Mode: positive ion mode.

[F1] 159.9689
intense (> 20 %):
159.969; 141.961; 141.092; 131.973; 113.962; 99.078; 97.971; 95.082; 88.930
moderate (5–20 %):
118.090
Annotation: Ion formula probably C4H2NO4S+. A better scan would help confirm this. Retention time: 1.5 min.

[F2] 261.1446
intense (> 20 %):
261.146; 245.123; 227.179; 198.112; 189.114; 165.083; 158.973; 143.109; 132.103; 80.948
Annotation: Composition C11H21N2O5+; not identified further. A better scan would help confirm this. Some main peaks are unassigned, so the spectrum may be mixed. Retention time: 1.5 min.

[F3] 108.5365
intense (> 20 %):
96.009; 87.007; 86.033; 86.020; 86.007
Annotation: Reads as inorganic or metal-containing ion. A better scan would help confirm this. Confidence 0.69. Retention time: 1.6 min.

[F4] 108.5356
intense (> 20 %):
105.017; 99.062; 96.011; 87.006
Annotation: Reads as inorganic or metal-containing ion. A better scan would help confirm this. Confidence 0.66. Retention time: 1.6 min.

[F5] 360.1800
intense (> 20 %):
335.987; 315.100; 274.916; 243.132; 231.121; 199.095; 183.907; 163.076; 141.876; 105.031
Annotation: Ion formula probably C20H26NO5+. A better scan would help confirm this. Some main peaks are unassigned, so the spectrum may be mixed. Retention time: 1.7 min.

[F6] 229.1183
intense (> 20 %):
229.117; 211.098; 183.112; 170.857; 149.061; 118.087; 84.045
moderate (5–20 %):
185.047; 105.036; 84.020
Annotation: Ion formula probably C10H17N2O4+. Retention time: 1.7 min.

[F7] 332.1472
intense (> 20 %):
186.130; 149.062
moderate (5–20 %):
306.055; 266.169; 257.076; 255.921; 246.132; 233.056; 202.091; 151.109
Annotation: Composition C18H22NO5+; not identified further. A better scan would help confirm this. Some main peaks are unassigned, so the spectrum may be mixed. Retention time: 1.8 min.

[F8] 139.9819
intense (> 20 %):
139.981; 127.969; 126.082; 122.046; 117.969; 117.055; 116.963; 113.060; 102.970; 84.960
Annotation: Reads as inorganic or metal-containing ion. A better scan would help confirm this. Confidence 0.72. Retention time: 1.8 min.

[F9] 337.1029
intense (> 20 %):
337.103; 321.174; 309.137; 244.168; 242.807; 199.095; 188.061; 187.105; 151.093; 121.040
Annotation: Composition C18H18NaO5+; not identified further. This ion alone may not settle the call. Some main peaks are unassigned, so the spectrum may be mixed. Retention time: 1.8 min.

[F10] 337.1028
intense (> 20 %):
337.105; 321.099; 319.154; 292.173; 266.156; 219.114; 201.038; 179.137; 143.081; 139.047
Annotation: Ion formula probably C18H18NaO5+. This ion alone may not settle the call. Some main peaks are unassigned, so the spectrum may be mixed. Retention time: 1.9 min.

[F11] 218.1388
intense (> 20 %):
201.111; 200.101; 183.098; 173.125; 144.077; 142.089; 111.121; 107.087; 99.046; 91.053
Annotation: Ion formula probably C10H20NO4+. Retention time: 1.9 min.

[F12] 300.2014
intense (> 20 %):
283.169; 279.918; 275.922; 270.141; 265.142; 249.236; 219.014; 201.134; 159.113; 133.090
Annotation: Composition C12H30NO7+; not identified further. A better scan would help confirm this. Some main peaks are unassigned, so the spectrum may be mixed. Retention time: 2.0 min.

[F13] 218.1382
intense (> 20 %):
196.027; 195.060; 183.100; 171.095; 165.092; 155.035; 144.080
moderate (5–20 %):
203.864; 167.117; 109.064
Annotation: Ion formula probably C10H20NO4+. Retention time: 2.1 min.

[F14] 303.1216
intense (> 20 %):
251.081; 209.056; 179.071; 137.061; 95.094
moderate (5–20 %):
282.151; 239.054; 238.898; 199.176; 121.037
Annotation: Ion formula probably C17H19O5+. A better scan would help confirm this. Some main peaks are unassigned, so the spectrum may be mixed. Retention time: 2.1 min.

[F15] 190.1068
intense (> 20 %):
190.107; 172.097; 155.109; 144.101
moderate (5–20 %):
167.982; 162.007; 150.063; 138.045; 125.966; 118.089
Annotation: Composition C8H16NO4+; not identified further. Retention time: 2.1 min.

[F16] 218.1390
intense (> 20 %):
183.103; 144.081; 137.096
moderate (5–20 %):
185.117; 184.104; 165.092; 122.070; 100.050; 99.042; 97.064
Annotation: Composition C10H20NO4+; not identified further. A better scan would help confirm this. Retention time: 2.1 min.

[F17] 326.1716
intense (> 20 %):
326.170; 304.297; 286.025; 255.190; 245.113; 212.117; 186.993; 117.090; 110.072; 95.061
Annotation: Ion formula probably C15H24N3O5+. A better scan would help confirm this. Retention time: 2.1 min.

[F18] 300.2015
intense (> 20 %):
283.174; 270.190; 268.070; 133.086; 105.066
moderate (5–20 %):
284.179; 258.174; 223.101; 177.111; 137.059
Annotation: Composition C12H30NO7+; not identified further. A better scan would help confirm this. Retention time: 2.2 min.

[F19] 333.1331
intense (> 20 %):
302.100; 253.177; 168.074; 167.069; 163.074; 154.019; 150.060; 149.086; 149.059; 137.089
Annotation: Ion formula probably C18H21O6+. Some main peaks are unassigned, so the spectrum may be mixed. Retention time: 2.2 min.

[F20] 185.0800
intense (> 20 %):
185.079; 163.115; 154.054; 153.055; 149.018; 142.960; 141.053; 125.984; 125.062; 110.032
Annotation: Composition C9H13O4+; not identified further. A better scan would help confirm this. Some main peaks are unassigned, so the spectrum may be mixed. Retention time: 2.3 min.

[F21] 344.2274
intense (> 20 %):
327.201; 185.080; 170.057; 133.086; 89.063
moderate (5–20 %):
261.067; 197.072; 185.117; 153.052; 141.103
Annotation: Composition C14H34NO8+; not identified further. A better scan would help confirm this. Some main peaks are unassigned, so the spectrum may be mixed. Retention time: 2.3 min.

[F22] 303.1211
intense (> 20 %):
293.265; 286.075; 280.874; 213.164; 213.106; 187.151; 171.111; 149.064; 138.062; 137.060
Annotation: Ion formula probably C17H19O5+. A better scan would help confirm this. Some main peaks are unassigned, so the spectrum may be mixed. Retention time: 2.3 min.

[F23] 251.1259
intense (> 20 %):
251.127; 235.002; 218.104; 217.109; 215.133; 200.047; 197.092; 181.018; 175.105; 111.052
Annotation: Ion formula probably C12H20NaO4+. A better scan would help confirm this. Some main peaks are unassigned, so the spectrum may be mixed. Retention time: 2.3 min.

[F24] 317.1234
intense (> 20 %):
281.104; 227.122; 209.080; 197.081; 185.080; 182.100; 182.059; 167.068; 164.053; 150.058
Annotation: Ion formula probably C14H21O8+. A better scan would help confirm this. Some main peaks are unassigned, so the spectrum may be mixed. Retention time: 2.3 min.

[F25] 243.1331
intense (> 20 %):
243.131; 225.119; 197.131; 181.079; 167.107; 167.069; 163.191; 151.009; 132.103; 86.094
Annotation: Small ions: 132.103 C6H14NO2+. No formula scored well. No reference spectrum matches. Retention time: 2.4 min.

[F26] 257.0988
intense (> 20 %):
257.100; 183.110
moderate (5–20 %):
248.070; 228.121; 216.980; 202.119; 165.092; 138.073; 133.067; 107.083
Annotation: Composition C10H18NaO6+; not identified further. This ion alone may not settle the call. Retention time: 2.4 min.

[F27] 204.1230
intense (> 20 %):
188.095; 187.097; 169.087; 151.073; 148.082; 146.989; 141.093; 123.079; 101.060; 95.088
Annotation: Ion formula probably C9H18NO4+. Some main peaks are unassigned, so the spectrum may be mixed. Retention time: 2.5 min.

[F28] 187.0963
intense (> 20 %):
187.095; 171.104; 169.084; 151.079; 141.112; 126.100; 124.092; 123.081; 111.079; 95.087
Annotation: Ion formula probably C9H15O4+. Retention time: 2.5 min.

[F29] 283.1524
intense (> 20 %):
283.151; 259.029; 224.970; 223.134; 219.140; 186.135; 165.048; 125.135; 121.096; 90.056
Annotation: Ion formula probably C15H23O5+. This spectrum alone may not be enough to confirm it. Some main peaks are unassigned, so the spectrum may be mixed. Retention time: 2.5 min.

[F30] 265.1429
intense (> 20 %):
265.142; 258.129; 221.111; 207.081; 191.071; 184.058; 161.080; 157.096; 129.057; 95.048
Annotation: C15H21O4+; most likely C15H20O4 as [M+H]+. No structure assigned. Some main peaks are unassigned, so the spectrum may be mixed. Retention time: 2.6 min.

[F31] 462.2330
intense (> 20 %):
265.142 [C15H21O4+]; 247.129
moderate (5–20 %):
445.279; 281.140; 266.146; 189.092 [C12H13O2+]; 173.091; 132.108; 127.039 [C6H7O3+]; 124.083
Annotation: Ion formula probably C21H36NO10+. Confidence 0.52. Retention time: 2.6 min.

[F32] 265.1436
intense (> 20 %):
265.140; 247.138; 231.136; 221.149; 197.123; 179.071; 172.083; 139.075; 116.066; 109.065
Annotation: No formula scored well. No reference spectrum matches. Retention time: 2.6 min.

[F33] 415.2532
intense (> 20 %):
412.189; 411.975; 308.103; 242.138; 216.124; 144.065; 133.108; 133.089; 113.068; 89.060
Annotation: Small ions: 144.065 C6H10NO3+, 89.060 C4H9O2+. Often a marker: 89.060 (polyethylene glycol unit); isomers are possible. No formula scored well. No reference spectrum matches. Retention time: 2.6 min.

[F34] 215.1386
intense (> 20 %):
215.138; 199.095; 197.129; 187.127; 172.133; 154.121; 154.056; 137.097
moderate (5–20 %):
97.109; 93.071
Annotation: Tentatively Dethiobiotin, CC1NC(=O)NC1CCCCCC(=O)O (C10H18N2O3, [M+H]+). Retention time: 2.7 min.

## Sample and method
Source: Homo sapiens
Mass spectrometer: maXis
Sample metadata: method: C18 positive ESI, maXis Q-TOF; material: skin swab, Face; treatment: personal products resumed; time: week 9; clinical group: healthy
Data set: BP-Microbiome Skin samples 12 volunteers
